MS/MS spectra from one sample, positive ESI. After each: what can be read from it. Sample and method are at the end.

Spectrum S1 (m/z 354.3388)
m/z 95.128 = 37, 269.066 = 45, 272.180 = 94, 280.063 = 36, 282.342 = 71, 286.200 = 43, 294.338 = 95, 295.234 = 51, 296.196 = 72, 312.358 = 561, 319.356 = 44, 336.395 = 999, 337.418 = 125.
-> Tentative composition C22H44NO2+. Some main peaks are unassigned, so the spectrum may be mixed. Retention time: 27.0 min.

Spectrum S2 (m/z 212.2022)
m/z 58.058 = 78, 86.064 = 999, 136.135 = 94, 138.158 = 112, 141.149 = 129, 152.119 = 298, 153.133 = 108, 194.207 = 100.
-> Tentative composition C13H26NO+. This scan alone may not settle the call. Some main peaks are unassigned, so the spectrum may be mixed. Retention time: 27.1 min.

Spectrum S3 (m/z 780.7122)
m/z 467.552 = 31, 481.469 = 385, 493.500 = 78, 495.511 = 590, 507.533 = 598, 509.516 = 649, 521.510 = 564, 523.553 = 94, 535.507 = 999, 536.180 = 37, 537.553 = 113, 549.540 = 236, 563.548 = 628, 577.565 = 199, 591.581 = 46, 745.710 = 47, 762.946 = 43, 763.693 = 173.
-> Tentative composition C48H94NO6+. Retention time: 27.1 min.

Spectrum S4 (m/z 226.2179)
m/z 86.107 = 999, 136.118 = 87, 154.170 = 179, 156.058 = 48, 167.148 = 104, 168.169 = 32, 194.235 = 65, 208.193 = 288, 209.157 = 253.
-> Tentative composition C14H28NO+. This scan alone may not settle the call. Some main peaks are unassigned, so the spectrum may be mixed. Retention time: 27.1 min.

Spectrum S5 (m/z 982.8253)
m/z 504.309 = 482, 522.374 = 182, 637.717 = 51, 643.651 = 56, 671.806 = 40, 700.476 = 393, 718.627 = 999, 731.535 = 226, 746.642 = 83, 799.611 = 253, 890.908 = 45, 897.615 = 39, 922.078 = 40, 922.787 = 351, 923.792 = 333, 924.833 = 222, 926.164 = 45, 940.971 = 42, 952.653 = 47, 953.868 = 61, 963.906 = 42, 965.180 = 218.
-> Tentative composition C58H113NO8P+. Another ion of the same compound would help confirm this. Retention time: 27.2 min.

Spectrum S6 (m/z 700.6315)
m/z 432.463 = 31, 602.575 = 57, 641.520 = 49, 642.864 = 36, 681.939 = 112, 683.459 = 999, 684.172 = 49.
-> Tentative composition C42H86NO4S+. This scan alone may not settle the call. Some main peaks are unassigned, so the spectrum may be mixed. Retention time: 27.2 min.

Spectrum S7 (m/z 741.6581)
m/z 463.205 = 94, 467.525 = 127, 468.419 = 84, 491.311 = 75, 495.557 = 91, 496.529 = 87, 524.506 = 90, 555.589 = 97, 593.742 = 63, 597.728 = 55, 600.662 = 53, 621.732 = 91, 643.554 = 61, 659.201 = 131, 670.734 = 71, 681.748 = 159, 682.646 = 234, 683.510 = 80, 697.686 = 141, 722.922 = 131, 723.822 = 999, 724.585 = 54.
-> Tentative composition C44H89N2O4S+. Another ion of the same compound would help confirm this. Retention time: 27.2 min.

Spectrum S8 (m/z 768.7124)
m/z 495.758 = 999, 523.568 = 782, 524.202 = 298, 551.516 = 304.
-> Tentative composition C47H94NO6+. Some main peaks are unassigned, so the spectrum may be mixed. Retention time: 27.3 min.

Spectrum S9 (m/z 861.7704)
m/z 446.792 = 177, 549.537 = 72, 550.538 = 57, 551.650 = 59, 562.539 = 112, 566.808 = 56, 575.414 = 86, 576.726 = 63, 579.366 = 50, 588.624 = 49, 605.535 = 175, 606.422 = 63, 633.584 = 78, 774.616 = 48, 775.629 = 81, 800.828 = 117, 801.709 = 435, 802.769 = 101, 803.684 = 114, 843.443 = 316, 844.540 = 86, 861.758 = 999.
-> Tentative composition C53H101N2O6+. Another ion of the same compound would help confirm this. Retention time: 27.4 min.

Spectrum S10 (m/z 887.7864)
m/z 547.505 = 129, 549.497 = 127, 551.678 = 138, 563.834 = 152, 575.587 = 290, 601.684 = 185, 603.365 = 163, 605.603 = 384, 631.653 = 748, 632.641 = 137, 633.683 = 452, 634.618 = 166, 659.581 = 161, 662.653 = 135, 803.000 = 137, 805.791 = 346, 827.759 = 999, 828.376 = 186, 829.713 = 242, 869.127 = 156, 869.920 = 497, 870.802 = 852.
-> Tentative composition C55H103N2O6+. Another ion of the same compound would help confirm this. Retention time: 27.4 min.

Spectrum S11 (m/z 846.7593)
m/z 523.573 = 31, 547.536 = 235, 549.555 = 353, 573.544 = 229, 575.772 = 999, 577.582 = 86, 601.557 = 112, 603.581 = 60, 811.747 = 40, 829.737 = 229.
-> Tentative composition C53H100NO6+. Retention time: 27.5 min.

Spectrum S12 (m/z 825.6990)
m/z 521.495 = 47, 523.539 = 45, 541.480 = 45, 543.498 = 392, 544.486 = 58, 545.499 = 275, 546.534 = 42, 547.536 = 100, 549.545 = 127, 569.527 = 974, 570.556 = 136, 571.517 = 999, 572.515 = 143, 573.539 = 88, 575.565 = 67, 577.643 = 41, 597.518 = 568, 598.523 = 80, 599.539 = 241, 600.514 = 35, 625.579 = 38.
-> Composition C51H94NaO6+; not identified further. This scan alone may not settle the call. Retention time: 27.5 min.

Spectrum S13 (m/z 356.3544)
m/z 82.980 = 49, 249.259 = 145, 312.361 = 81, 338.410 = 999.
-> Composition C22H46NO2+; not identified further. Some main peaks are unassigned, so the spectrum may be mixed. Retention time: 27.6 min.

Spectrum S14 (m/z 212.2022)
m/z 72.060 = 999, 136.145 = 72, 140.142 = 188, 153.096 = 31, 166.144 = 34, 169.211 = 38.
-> Tentative composition C13H26NO+. Some main peaks are unassigned, so the spectrum may be mixed. Retention time: 27.6 min.

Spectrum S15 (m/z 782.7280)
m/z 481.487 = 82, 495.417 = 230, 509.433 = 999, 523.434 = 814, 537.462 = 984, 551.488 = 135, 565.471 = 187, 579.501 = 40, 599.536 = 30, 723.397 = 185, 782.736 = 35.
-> Composition C48H96NO6+; not identified further. This scan alone may not settle the call. Some main peaks are unassigned, so the spectrum may be mixed. Retention time: 27.6 min.

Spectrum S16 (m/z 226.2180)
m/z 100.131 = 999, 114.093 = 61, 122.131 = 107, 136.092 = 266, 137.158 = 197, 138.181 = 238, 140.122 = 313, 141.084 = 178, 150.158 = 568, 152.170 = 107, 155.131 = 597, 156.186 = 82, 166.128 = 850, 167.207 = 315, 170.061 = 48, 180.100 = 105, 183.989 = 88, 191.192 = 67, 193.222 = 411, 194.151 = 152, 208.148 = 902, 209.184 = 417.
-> Tentative composition C14H28NO+. This scan alone may not settle the call. Some main peaks are unassigned, so the spectrum may be mixed. Retention time: 27.6 min.

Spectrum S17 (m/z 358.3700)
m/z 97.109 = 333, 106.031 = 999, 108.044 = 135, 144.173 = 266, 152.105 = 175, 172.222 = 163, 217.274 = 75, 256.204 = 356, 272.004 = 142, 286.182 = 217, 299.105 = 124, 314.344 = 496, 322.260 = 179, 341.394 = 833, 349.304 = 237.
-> Tentative composition C22H48NO2+. Retention time: 27.7 min.

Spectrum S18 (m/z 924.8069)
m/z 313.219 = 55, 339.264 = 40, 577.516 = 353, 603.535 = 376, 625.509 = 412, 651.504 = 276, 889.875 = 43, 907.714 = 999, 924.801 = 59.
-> Composition C59H106NO6+; not identified further. Some main peaks are unassigned, so the spectrum may be mixed. Retention time: 27.7 min.

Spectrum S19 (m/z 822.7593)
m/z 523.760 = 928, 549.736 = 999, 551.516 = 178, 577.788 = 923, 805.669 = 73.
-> Tentative composition C51H100NO6+. Retention time: 27.8 min.

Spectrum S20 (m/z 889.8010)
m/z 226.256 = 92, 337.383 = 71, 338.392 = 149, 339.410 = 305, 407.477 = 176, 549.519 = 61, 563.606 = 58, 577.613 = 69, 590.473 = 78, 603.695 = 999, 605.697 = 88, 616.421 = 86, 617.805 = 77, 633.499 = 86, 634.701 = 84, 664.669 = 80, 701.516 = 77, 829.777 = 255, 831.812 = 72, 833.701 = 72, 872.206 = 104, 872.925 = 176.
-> Tentative composition C55H105N2O6+. Another ion of the same compound would help confirm this. Retention time: 27.8 min.

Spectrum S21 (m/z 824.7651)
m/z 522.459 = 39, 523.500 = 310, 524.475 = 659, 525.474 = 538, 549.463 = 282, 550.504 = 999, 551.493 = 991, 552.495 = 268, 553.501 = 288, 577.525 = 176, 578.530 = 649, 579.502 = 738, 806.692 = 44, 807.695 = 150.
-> Tentative composition C51H100NO6+. What was isolated is the M+2 isotope of that ion. Retention time: 27.8 min.

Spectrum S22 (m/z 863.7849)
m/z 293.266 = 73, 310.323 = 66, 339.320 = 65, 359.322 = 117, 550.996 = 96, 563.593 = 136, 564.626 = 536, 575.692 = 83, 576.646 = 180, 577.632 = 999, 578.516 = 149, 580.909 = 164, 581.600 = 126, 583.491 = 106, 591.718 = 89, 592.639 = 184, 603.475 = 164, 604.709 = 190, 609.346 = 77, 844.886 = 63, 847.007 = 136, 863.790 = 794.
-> Tentative composition C53H103N2O6+. Another ion of the same compound would help confirm this. (p = 0.59). Retention time: 27.8 min.
Assigned peaks: m/z 863.790 C53H103N2O6+ precursor; m/z 581.600 C37H77N2O2+; m/z 577.632 C40H81O+; m/z 576.646 C40H82N+; m/z 563.593 C37H75N2O+

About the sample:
Sample origin: Homo sapiens
Instrument: LTQ Orbitrap Velos
Material: cells
Treatment: viral protein orf7a plasmid
Strain: HEK293T
Time: 48 h
Project: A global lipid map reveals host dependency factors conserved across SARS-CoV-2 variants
